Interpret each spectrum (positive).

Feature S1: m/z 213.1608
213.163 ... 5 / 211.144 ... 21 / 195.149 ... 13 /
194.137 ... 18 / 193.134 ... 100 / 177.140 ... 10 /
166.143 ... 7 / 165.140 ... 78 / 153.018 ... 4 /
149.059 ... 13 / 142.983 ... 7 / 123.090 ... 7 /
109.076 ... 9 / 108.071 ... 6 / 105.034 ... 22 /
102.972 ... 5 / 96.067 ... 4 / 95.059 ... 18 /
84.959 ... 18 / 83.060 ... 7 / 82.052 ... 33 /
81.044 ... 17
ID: C11H21N2O2+; most likely C11H20N2O2 as [M+H]+. No structure assigned. Confidence 0.98. Retention time: 2.2 min.
Peak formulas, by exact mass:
81.044 = C4H5N2+
83.060 = C4H7N2+
95.059 = C5H7N2+
105.034 = C7H5O+
109.076 = C6H9N2+
123.090 = C7H11N2+
165.140 = C10H17N2+
177.140 = C11H17N2+
195.149 = C11H19N2O+

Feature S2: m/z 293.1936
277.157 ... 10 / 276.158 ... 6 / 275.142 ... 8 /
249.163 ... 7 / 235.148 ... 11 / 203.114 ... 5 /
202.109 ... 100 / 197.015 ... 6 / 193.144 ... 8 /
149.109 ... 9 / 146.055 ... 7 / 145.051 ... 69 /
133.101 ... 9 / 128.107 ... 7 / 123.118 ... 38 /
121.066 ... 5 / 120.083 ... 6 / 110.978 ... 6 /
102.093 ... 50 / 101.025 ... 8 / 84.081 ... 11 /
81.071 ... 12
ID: Fragments with one fitting formula: 123.118 C9H15+, 84.081 C5H10N+, 81.071 C6H9+. Retention time: 2.6 min.

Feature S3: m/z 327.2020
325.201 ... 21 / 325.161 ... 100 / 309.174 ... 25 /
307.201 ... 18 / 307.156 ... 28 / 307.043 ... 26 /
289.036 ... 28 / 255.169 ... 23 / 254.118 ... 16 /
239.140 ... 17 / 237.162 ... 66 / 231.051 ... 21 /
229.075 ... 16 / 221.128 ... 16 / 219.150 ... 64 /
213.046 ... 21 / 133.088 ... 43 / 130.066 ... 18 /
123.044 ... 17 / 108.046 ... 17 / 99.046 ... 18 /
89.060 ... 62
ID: Best ion formula, uncertain: C14H31O8+. Much of the strong signal is not assigned to this ion. Retention time: 2.5 min.

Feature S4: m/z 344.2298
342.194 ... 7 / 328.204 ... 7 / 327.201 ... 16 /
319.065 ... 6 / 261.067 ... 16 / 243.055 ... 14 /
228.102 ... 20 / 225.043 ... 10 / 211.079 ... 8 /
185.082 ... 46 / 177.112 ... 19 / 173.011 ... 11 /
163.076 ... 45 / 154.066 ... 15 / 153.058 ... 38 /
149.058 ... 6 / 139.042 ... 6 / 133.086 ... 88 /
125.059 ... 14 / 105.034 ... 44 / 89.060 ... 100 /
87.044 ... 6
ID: [M+NH4]+ of C14H30O8, probably heptaethylene glycol, OCCOCCOCCOCCOCCOCCOCCO. Confidence 0.86. Retention time: 2.5 min.
Structure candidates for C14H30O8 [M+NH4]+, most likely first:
heptaethylene glycol, OCCOCCOCCOCCOCCOCCOCCO (0.86)
none of these (0.14)
Peak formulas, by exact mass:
87.044 = C4H7O2+
89.060 = C4H9O2+
105.034 = C7H5O+
125.059 = C7H9O2+
133.086 = C6H13O3+
163.076 = C10H11O2+
177.112 = C8H17O4+
185.082 = C9H13O4+
327.201 = C14H31O8+

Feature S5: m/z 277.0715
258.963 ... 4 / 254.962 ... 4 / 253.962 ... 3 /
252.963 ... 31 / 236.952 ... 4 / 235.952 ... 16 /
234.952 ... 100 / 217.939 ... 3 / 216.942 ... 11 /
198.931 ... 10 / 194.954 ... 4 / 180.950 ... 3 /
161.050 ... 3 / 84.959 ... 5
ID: Likely inorganic or metal-containing ion. Confidence 0.80. Retention time: 2.0 min.

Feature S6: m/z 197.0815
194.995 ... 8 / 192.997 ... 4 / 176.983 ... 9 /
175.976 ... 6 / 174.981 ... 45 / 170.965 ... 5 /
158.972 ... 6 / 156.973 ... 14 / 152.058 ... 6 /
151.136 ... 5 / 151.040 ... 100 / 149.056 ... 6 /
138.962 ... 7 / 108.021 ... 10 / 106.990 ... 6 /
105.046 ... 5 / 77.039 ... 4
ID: Best ion formula, uncertain: C10H13O4+. Confidence 0.64. Retention time: 2.2 min.
Structure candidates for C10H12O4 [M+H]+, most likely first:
Ethyl vanillate, CCOC(=O)c1ccc(O)c(OC)c1 (0.29)
none of these (0.71)
Peak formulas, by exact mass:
77.039 = C6H5+
151.040 = C8H7O3+

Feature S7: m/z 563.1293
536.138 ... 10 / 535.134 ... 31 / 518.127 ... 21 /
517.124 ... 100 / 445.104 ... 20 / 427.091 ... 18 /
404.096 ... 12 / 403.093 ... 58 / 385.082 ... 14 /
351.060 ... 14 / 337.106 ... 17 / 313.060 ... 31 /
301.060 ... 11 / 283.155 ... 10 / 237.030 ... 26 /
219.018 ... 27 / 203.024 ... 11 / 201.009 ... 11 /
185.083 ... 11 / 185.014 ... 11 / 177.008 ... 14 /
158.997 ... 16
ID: Mass differences fit CO to 535.134, CH2O2 to 517.124. Retention time: 2.5 min.

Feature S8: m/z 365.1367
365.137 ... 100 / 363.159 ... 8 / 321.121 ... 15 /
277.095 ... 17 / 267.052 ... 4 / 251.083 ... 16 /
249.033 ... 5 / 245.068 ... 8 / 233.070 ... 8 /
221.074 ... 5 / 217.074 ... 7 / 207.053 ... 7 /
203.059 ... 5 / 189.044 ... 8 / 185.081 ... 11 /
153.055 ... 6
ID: Composition C20H22NaO5+; not identified further. Another ion of the same compound would help confirm this. Retention time: 2.0 min.

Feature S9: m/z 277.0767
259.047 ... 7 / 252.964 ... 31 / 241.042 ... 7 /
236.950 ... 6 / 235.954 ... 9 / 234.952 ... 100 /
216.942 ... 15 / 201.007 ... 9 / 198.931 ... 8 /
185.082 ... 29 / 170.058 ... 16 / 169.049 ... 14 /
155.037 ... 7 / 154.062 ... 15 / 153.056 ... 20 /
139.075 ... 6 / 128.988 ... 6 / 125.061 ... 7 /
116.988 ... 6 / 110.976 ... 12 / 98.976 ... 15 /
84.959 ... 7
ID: Best ion formula, uncertain: C12H13N4O2S+. A better scan would help confirm this. Much of the strong signal is not assigned to this ion. Retention time: 2.4 min.

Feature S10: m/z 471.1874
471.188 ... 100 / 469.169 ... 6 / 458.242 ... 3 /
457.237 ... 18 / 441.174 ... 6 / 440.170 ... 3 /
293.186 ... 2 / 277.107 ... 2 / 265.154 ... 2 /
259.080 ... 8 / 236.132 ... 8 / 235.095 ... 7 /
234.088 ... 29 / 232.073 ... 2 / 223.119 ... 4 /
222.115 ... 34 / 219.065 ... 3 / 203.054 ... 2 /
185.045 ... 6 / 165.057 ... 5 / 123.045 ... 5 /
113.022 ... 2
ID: Composition C20H32NaO11+; not identified further. A better scan would help confirm this. Retention time: 2.8 min.

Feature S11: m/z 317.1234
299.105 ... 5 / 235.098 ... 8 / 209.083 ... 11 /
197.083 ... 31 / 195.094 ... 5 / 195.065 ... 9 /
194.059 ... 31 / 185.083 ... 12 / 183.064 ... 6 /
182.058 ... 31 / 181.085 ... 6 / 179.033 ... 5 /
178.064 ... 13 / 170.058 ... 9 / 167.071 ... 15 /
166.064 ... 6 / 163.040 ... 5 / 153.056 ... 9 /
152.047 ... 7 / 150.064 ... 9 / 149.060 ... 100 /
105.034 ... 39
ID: Best ion formula, uncertain: C14H21O8+. This spectrum alone may not be enough to confirm it. Confidence 0.62. Retention time: 2.5 min.
Peak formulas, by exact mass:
105.034 = C7H5O+
149.060 = C9H9O2+
153.056 = C8H9O3+
163.040 = C9H7O3+
167.071 = C9H11O3+
181.085 = C10H13O3+
197.083 = C10H13O4+
209.083 = C11H13O4+
235.098 = C13H15O4+

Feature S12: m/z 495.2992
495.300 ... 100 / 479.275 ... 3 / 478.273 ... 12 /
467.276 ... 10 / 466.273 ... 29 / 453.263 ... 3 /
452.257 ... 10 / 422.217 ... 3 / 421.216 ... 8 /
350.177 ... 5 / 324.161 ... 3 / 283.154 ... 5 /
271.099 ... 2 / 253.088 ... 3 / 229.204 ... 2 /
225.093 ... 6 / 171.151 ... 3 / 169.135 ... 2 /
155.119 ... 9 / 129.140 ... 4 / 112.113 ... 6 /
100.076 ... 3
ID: C28H39N4O4+; most likely C28H38N4O4 as [M+H]+. No structure assigned. Class: Macrolactams. A better scan would help confirm this. Confidence 0.72. Retention time: 2.8 min.
Structure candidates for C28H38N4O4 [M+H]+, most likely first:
O=C1CC2NCCCNCCCCN(CCCN1)C(=O)CCc1ccc(O)c(c1)Oc1ccc2cc1 (in silico) (0.12)
none of these (0.88)
Peak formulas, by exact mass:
100.076 = C5H10NO+
112.113 = C7H14N+
129.140 = C7H17N2+
155.119 = C8H15N2O+
169.135 = C9H17N2O+
171.151 = C9H19N2O+
225.093 = C15H13O2+
229.204 = C11H25N4O+
253.088 = C16H13O3+
283.154 = C16H19N4O+
324.161 = C20H22NO3+
350.177 = C22H24NO3+
421.216 = C25H29N2O4+
452.257 = C26H34N3O4+
466.273 = C27H36N3O4+
478.273 = C28H36N3O4+
495.300 = C28H39N4O4+ precursor

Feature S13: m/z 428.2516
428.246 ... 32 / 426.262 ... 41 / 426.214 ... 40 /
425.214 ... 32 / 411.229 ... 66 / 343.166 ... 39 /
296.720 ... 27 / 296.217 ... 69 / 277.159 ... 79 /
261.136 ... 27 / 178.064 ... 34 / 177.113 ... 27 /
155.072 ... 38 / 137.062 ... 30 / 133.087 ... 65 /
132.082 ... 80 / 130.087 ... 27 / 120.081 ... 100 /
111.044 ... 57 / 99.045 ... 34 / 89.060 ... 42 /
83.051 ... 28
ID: Composition C18H38NO10+; not identified further. A better scan would help confirm this. Confidence 0.93. Retention time: 2.8 min.
Peak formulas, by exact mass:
83.051 = C5H7O+
89.060 = C4H9O2+
99.045 = C5H7O2+
111.044 = C6H7O2+
133.087 = C6H13O3+
137.062 = C8H9O2+
155.072 = C8H11O3+
177.113 = C8H17O4+
178.064 = C13H8N+
428.246 = C18H38NO10+ precursor

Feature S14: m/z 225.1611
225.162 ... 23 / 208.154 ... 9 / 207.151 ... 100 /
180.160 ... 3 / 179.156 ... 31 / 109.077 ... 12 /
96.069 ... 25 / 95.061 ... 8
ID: Tentatively 8-(1-methylimidazol-2-yl)octanoic acid, Cn1ccnc1CCCCCCCC(=O)O (C12H20N2O2, [M+H]+). Confidence 0.50. Retention time: 2.7 min.
Structure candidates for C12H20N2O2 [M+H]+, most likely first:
8-(1-methylimidazol-2-yl)octanoic acid, Cn1ccnc1CCCCCCCC(=O)O (0.50)
none of these (0.50)
Peak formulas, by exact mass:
95.061 = C5H7N2+
109.077 = C6H9N2+
179.156 = C11H19N2+
207.151 = C12H19N2O+
225.162 = C12H21N2O2+ precursor

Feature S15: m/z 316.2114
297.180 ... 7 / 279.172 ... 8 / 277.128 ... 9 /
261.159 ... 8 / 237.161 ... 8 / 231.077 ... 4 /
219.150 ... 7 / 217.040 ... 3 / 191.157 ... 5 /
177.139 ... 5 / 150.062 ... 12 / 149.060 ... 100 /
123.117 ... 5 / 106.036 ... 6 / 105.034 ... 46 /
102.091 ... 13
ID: Best ion formula, uncertain: C16H30NO5+. Confidence 0.66. Retention time: 2.0 min.
Peak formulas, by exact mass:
105.034 = C7H5O+
123.117 = C9H15+
149.060 = C9H9O2+

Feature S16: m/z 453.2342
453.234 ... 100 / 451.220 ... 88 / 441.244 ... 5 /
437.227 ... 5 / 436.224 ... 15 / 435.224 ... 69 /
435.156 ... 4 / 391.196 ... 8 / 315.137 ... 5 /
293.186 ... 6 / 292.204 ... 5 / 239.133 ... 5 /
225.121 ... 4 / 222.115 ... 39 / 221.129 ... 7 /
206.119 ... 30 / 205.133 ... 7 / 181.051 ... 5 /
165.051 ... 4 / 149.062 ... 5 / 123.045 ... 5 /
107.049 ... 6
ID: Tentative formulas, best first: C26H33N2O5+ (score 0.13, explains 85%). Mass differences fit H2O to 435.224. Retention time: 2.9 min.

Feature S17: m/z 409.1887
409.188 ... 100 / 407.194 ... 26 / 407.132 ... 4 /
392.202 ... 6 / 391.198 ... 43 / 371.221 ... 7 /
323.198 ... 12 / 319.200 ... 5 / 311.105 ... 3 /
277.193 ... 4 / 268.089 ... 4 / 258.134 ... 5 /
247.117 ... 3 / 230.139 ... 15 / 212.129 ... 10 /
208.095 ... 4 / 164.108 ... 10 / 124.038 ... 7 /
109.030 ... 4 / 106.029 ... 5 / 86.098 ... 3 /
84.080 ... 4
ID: Fragments with one fitting formula: 86.098 C5H12N+, 84.080 C5H10N+. Retention time: 2.7 min.

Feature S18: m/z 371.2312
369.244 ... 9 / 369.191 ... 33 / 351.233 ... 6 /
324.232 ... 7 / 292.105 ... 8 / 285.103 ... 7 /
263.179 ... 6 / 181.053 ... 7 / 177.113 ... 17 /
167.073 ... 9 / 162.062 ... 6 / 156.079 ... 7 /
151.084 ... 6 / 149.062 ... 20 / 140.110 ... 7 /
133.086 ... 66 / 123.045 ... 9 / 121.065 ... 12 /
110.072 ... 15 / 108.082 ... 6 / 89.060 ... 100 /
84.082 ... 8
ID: Tentatively Octaethylene glycol, OCCOCCOCCOCCOCCOCCOCCOCCO (C16H34O9, [M+H]+). A better scan would help confirm this. Confidence 0.64. Retention time: 2.8 min.
Structure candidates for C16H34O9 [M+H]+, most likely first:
Octaethylene glycol, OCCOCCOCCOCCOCCOCCOCCOCCO (0.64)
none of these (0.36)
Peak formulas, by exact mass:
89.060 = C4H9O2+
121.065 = C8H9O+
123.045 = C7H7O2+
133.086 = C6H13O3+
149.062 = C9H9O2+
177.113 = C8H17O4+

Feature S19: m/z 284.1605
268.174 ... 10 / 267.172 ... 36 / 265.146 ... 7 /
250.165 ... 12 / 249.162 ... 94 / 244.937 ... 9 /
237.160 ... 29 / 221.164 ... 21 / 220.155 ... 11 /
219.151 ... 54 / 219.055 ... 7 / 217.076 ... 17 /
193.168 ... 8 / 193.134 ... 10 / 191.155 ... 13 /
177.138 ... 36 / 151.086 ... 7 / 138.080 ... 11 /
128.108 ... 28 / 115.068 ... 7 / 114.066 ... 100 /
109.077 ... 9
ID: Fragments with one fitting formula: 109.077 C6H9N2+. Retention time: 2.2 min.

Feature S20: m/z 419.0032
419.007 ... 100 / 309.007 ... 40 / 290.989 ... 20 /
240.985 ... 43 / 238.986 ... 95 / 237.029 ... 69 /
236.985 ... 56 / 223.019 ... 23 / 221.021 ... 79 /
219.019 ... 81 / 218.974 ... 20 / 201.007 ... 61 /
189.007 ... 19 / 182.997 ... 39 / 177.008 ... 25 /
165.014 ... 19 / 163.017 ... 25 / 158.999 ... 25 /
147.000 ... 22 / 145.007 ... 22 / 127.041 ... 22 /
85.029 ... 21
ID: [M+Na]+ of C12H19Cl3O8; probably Sucralose, OCC1OC(OC2(CCl)OC(CCl)C(O)C2O)C(O)C(O)C1Cl or a near isomer. A better scan would help confirm this. Confidence 0.73. Retention time: 2.6 min.
Structure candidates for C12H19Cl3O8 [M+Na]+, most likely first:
Sucralose, OCC1OC(OC2(CCl)OC(CCl)C(O)C2O)C(O)C(O)C1Cl (0.23)
OC1C(CCl)OC(OC2(CCl)OC(CCl)C(O)C2O)C(O)C1O (0.13)
OCC1OC(CCl)(OC2OC(CCl)C(Cl)C(O)C2O)C(O)C1O (0.09)
OCC1(OC2OC(CCl)C(Cl)C(O)C2O)OC(CCl)C(O)C1O (0.08)
CC1(OC2OC(CO)C(Cl)C(O)C2O)OC(C(Cl)Cl)C(O)C1O (0.06)
none of these (0.41)
Peak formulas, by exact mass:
85.029 = C4H5O2+
127.041 = C6H7O3+
145.007 = C6H6ClO2+
147.000 = C9H4Cl+
223.019 = C11H8ClO3+
240.985 = C11H7Cl2O2+
309.007 = C9H16Cl3O5+
419.007 = C12H19Cl3NaO8+ precursor

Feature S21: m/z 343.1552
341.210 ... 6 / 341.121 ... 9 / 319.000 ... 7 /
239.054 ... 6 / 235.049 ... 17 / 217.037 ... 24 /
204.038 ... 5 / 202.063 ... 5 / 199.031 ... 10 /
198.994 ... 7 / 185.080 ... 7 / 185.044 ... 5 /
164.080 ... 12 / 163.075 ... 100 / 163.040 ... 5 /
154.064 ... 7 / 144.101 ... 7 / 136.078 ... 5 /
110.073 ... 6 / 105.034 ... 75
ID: Tentatively Di(propylene glycol) dibenzoate, CC(COCC(C)OC(=O)c1ccccc1)OC(=O)c1ccccc1 or a related isomer (C20H22O5, [M+H]+). Confidence 0.61. Retention time: 2.0 min.
Structure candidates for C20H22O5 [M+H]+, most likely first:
Di(propylene glycol) dibenzoate, CC(COCC(C)OC(=O)c1ccccc1)OC(=O)c1ccccc1 (0.31)
2-(2-benzoyloxypropoxy)propyl benzoate, CC(COC(=O)c1ccccc1)OCC(C)OC(=O)c1ccccc1 (0.20)
3-(3-benzoyloxypropoxy)propyl benzoate, O=C(OCCCOCCCOC(=O)c1ccccc1)c1ccccc1 (0.10)
3-(2-benzoyloxypropoxy)propyl benzoate, CC(COCCCOC(=O)c1ccccc1)OC(=O)c1ccccc1 (0.07)
none of these (0.32)
Peak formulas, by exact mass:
105.034 = C7H5O+
163.040 = C9H7O3+
163.075 = C10H11O2+
185.044 = C8H9O5+
185.080 = C9H13O4+

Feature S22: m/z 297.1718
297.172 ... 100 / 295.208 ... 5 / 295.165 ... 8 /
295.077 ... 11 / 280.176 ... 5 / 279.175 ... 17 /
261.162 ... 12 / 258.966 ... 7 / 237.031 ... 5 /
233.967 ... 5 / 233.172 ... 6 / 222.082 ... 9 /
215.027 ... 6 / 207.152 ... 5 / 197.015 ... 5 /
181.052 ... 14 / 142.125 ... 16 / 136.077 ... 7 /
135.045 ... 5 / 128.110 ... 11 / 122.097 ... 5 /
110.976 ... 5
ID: Fragments with one fitting formula: 122.097 C8H12N+. Retention time: 2.9 min.

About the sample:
Sample origin: Homo sapiens
Instrument: impact
Material: feces
Extract: methanol-water (1:1)
Method: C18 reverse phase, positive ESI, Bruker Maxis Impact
Clinical group: type 1 diabetes
Title: SEED Grants - - Fecal
